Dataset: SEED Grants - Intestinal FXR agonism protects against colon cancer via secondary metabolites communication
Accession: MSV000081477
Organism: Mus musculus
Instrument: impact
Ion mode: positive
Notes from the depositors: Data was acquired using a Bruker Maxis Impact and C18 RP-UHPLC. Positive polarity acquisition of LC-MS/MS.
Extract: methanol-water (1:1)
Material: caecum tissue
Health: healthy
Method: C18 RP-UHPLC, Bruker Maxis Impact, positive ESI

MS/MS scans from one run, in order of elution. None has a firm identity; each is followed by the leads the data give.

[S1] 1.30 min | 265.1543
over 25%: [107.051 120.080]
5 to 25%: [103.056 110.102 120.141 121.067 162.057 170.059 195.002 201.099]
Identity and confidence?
Ion C14H21N2O3+, likely [M+H]+ of C14H20N2O3; structure open. Confidence 0.77.
Annotated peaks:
- 120.080 C8H10N+ loss of C6H11NO3

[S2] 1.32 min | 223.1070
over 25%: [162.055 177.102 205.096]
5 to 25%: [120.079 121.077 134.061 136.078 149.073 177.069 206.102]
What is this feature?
Ion C11H15N2O3+, likely [M+H]+ of C11H14N2O3; structure open. Confidence 0.76.
Annotated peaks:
- 177.102 C10H13N2O+ loss of CH2O2
- 162.055 C9H8NO2+ loss of C2H7NO
- 134.061 C8H8NO+ loss of C3H7NO2
- 121.077 C7H9N2+ loss of C4H6O3

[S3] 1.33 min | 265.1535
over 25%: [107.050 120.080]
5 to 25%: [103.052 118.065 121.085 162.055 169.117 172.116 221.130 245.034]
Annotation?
Composition C14H21N2O3+; not identified further. This scan alone may not settle the call.

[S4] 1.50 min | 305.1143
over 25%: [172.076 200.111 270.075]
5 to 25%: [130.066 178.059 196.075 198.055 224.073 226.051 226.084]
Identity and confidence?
Small ions: 130.066 C9H8N+.

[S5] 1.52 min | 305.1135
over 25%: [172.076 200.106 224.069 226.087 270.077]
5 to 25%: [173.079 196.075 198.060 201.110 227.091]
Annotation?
Neutral losses: H2O + NH3 to 270.077.

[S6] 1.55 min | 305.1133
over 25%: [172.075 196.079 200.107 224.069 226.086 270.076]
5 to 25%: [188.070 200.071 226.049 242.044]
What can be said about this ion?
Neutral losses: H2O + NH3 to 270.076. Candidate ion formulas, none certain: C15H17N2O5+ (score 0.72, explains 72%). Top candidate: [M+H]+ of C15H16N2O5. Under C15H17N2O5+: peaks explained: 270.076 C15H12NO4+, 242.044 C13H8NO4+, 226.086 C14H12NO2+, 200.107 C13H14NO+, 200.071 C12H10NO2+, 188.070 C11H10NO2+, 172.075 C11H10NO+.

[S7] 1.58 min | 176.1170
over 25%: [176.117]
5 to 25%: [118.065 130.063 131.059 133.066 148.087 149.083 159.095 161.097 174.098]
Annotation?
Neutral losses: C2H4 to 148.087, C2H7N to 131.059. Small ions: 148.087 C8H10N3+, 118.065 C8H8N+.

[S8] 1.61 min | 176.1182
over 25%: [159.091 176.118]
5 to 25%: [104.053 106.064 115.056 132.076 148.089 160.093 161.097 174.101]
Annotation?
Ion C10H14N3+, likely [M+H]+ of C10H13N3; structure open.

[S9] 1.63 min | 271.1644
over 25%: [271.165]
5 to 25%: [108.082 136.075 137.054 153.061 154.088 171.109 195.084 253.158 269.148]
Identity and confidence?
Best ion formula, uncertain: C13H23N2O4+. This scan alone may not settle the call.

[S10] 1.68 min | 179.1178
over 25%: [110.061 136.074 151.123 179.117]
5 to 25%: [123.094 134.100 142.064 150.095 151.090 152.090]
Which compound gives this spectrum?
Neutral losses: CO to 151.123. Small ions: 151.123 C9H15N2+, 110.061 C6H8NO+.

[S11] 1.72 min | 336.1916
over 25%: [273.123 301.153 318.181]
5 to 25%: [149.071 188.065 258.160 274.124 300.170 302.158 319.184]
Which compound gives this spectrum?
Ion C17H26N3O4+, likely [M+H]+ of C17H25N3O4; structure open. Confidence 0.78.
Annotated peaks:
- 318.181 C17H24N3O3+ loss of H2O
- 300.170 C17H22N3O2+ loss of 2 H2O
- 273.123 C15H17N2O3+ loss of C2H9NO
- 258.160 C15H20N3O+ loss of C2H6O3
- 149.071 C8H9N2O+ loss of C9H17NO3

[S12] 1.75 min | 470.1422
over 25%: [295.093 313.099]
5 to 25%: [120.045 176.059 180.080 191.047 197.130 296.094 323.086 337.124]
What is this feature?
Best ion formula, uncertain: C20H20N7O7+. Confidence 0.61.
Annotated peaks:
- 120.045 C7H6NO+
Chance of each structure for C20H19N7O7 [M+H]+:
- N=c1nc(O)c2nc(CN(C=O)c3ccc(C(=O)NC(CCC(=O)O)C(=O)O)cc3)cnc2[nH]1 30%
- other 70%

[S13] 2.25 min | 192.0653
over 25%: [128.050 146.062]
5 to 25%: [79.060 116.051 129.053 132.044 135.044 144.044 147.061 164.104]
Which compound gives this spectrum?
Composition C10H10NO3+; not identified further. This scan alone may not settle the call. Confidence 0.98.
Annotated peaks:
- 144.044 C9H6NO+ loss of CH4O2
- 135.044 C8H7O2+ loss of C2H3NO
- 132.044 C8H6NO+ loss of C2H4O2
- 128.050 C9H6N+ loss of CH2O2 + H2O
- 116.051 C8H6N+ loss of C2H4O3

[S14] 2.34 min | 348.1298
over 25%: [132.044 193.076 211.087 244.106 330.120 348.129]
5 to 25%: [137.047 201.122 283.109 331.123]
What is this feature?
Neutral losses: H2O to 330.120.

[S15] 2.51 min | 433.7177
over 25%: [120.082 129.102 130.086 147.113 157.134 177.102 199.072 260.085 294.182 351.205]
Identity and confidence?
Small ions: 147.113 C6H15N2O2+, 120.082 C8H10N+.

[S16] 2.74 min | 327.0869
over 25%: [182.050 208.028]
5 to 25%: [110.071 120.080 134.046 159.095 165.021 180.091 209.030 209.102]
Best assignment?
Likely CSc1nc(NC(=O)NC(C(=O)O)C(C)O)c2[nH]cnc2n1 (C11H14N6O4S, [M+H]+). Confidence 0.70.
Annotated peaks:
- 209.102 C9H13N4O2+ loss of C2H2N2O2S
- 208.028 C7H6N5OS+ (piece *C(=O)Nc1nc(SC)nc2nc[nH]c12)
- 182.050 C6H8N5S+ (piece *Nc1nc(SC)nc2nc[nH]c12)
- 165.021 C5H9O4S+ loss of C6H6N6
- 134.046 C5H4N5+ loss of C6H11NO4S
- 110.071 C5H8N3+
Chance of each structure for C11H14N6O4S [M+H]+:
- CSc1nc(NC(=O)NC(C(=O)O)C(C)O)c2[nH]cnc2n1 70%
- other 30%

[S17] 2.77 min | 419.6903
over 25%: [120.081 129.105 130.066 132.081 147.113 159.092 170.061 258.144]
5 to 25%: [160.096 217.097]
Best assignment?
Small ions: 159.092 C10H11N2+, 147.113 C6H15N2O2+, 132.081 C9H10N+, 130.066 C9H8N+, 120.081 C8H10N+.

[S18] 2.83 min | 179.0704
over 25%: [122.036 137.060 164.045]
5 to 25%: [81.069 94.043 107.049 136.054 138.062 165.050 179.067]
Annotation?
Best ion formula, uncertain: C10H11O3+. This spectrum alone may not be enough to confirm it. Confidence 0.73.
Annotated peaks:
- 137.060 C8H9O2+ loss of C2H2O
- 122.036 C7H6O2+•
- 107.049 C7H7O+ loss of C3H4O2
- 81.069 C6H9+ loss of C4H2O3

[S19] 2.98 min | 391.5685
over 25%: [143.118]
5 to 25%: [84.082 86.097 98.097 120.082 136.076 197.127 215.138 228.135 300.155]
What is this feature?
Small ions: 98.097 C6H12N+, 86.097 C5H12N+, 84.082 C5H10N+.

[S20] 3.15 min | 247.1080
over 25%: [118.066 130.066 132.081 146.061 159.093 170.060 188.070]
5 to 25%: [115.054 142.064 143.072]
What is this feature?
Best ion formula, uncertain: C13H15N2O3+. This scan alone may not settle the call. Confidence 0.89.
Annotated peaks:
- 188.070 C11H10NO2+ loss of C2H5NO
- 170.060 C11H8NO+ loss of C2H7NO2
- 146.061 C9H8NO+ loss of C4H7NO2
- 132.081 C9H10N+ loss of C4H5NO3
- 130.066 C9H8N+ loss of C4H7NO3
- 118.066 C8H8N+ loss of C5H7NO3
- 115.054 C9H7+ loss of C4H8N2O3

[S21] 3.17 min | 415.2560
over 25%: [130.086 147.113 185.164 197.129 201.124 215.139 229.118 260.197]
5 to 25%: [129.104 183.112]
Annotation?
Small ions: 147.113 C6H15N2O2+.

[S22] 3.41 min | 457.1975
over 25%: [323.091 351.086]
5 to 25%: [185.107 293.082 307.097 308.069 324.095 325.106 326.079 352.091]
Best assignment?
Best ion formula, uncertain: C24H29N2O7+. Confidence 0.67.
Annotated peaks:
- 325.106 C19H17O5+ loss of C5H12N2O2
- 323.091 C19H15O5+ loss of C5H14N2O2
- 308.069 C18H12O5+•
- 307.097 C19H15O4+ loss of C5H14N2O3
- 293.082 C18H13O4+ loss of C6H16N2O3
- 185.107 C12H13N2+

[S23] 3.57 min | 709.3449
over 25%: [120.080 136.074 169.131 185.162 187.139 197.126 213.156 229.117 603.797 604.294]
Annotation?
Not annotated.

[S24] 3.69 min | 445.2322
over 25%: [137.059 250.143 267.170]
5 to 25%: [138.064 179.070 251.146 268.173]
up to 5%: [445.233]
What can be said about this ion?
Tentatively JBIR-94, COc1cc(CCC(=O)NCCCCNC(=O)CCc2ccc(O)c(OC)c2)ccc1O (C24H32N2O6, [M+H]+). Confidence 0.67.
Annotated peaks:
- 445.233 C24H33N2O6+ precursor
- 267.170 C14H23N2O3+ loss of C10H10O3
- 250.143 C14H20NO3+ loss of C10H13NO3
- 179.070 C10H11O3+
- 137.059 C8H9O2+
Chance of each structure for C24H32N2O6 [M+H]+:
- JBIR-94, COc1cc(CCC(=O)NCCCCNC(=O)CCc2ccc(O)c(OC)c2)ccc1O 67%
- other 33%

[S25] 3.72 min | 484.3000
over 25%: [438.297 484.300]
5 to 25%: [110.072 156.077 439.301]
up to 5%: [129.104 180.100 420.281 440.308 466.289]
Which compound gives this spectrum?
Best ion formula, uncertain: C24H42N3O7+. Confidence 0.66.
Annotated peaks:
- 484.300 C24H42N3O7+ precursor
- 466.289 C24H40N3O6+ loss of H2O
- 438.297 C23H40N3O5+ loss of CH2O2
- 156.077 C6H10N3O2+
- 110.072 C5H8N3+

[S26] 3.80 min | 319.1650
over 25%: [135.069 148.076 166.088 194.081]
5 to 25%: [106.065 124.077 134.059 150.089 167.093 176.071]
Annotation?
Ion C17H23N2O4+, likely [M+H]+ of C17H22N2O4; structure open. Confidence 0.84.
Annotated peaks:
- 194.081 C10H12NO3+ loss of C7H11NO
- 176.071 C10H10NO2+ loss of C7H13NO2
- 148.076 C9H10NO+ loss of C8H13NO3
- 135.069 C8H9NO+•
- 134.059 C8H8NO+ loss of C9H15NO3
- 124.077 C7H10NO+ loss of C10H13NO3
- 106.065 C7H8N+

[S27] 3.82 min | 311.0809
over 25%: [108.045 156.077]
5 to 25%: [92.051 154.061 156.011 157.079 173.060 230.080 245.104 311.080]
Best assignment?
Likely Sulfadimethoxine, COc1cc(NS(=O)(=O)c2ccc(N)cc2)nc(OC)n1 (C12H14N4O4S, [M+H]+). Confidence 0.78.
Annotated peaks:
- 311.080 C12H15N4O4S+ precursor
- 245.104 C12H13N4O2+ loss of H2O2S
- 156.077 C6H10N3O2+ (piece *Nc1cc(OC)nc(OC)n1)
- 156.011 C6H6NO2S+ (piece *S(=O)(=O)c1ccc(N)cc1)
- 154.061 C6H8N3O2+ (piece *Nc1cc(OC)nc(OC)n1)
- 108.045 C6H6NO+
Chance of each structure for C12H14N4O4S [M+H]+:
- Sulfadimethoxine, COc1cc(NS(=O)(=O)c2ccc(N)cc2)nc(OC)n1 78%
- sulphamoprine, COc1cc(OC)nc(NS(=O)(=O)c2ccc(N)cc2)n1 9%
- Sulfadoxine, COc1ncnc(NS(=O)(=O)c2ccc(N)cc2)c1OC 5%
- other 8%

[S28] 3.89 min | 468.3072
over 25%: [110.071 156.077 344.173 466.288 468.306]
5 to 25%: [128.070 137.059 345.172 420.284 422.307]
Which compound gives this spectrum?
Ion C24H42N3O6+, likely [M+H]+ of C24H41N3O6; structure open.

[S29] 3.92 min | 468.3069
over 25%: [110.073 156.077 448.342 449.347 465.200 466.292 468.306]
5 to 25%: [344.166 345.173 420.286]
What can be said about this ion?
Best ion formula, uncertain: C24H42N3O6+.

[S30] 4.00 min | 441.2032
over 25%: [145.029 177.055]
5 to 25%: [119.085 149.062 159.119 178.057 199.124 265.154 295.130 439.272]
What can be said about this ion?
[M+H]+ of C24H28N2O6; probably Diferuloyl putrescine, COc1cc(C=CC(=O)NCCCCNC(=O)C=Cc2ccc(O)c(OC)c2)ccc1O or a near isomer. Class: Cinnamic acids and derivatives. Confidence 0.71.
Annotated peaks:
- 295.130 C14H19N2O5+ loss of C10H10O
- 265.154 C14H21N2O3+ loss of C10H8O3
- 199.124 C13H15N2+
- 177.055 C10H9O3+
- 145.029 C9H5O2+
- 119.085 C9H11+
Chance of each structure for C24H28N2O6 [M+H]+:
- Diferuloyl putrescine, COc1cc(C=CC(=O)NCCCCNC(=O)C=Cc2ccc(O)c(OC)c2)ccc1O 47%
- other 53%
